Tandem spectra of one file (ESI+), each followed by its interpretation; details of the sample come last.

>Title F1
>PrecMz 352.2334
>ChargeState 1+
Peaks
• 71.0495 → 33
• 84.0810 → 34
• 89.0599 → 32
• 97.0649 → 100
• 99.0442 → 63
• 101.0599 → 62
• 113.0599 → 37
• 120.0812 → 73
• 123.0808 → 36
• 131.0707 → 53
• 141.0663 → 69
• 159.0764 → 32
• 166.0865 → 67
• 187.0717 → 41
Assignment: The ion is C16H34NO7+. A better scan would help confirm this. Estimated probability 0.94. Retention time: 2.0 min.

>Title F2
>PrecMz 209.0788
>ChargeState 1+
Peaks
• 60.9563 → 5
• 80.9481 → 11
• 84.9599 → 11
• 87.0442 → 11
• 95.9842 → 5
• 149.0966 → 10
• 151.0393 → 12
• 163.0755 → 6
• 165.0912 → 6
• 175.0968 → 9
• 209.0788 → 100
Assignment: The ion is C9H14NaO4+. Another ion of the same compound would help confirm this. Retention time: 1.5 min.

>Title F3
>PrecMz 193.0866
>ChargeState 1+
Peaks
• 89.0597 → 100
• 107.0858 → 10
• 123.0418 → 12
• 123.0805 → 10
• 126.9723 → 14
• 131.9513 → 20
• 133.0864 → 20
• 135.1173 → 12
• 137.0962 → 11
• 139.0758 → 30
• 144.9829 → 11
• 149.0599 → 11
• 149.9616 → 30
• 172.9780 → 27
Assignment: Precursor loses C3H2O3 to 107.0858. Ion C11H13O3+, likely [M+H]+ of C11H12O3; structure open. Estimated probability 0.84. Retention time: 1.9 min.
Ranked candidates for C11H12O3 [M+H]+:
Helional, CC(C=O)Cc1ccc2c(c1)OCO2 (7%)
[(Z)-2-phenylmethoxyethenyl] acetate, CC(=O)OC=COCc1ccccc1 (4%)
benzyl (E)-3-methoxyprop-2-enoate, COC=CC(=O)OCc1ccccc1 (4%)
other (85%)

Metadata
Species: Mus musculus
Instrument: Q Exactive
Preparation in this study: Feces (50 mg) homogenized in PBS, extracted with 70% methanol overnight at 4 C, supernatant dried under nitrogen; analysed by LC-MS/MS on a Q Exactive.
This injection: treatment: mono-colonized with Bacteroides cellulosilyticus; material: feces
Title: Mono-Colonized GF Reporter Mice
Tags: Germ-free, Mouse
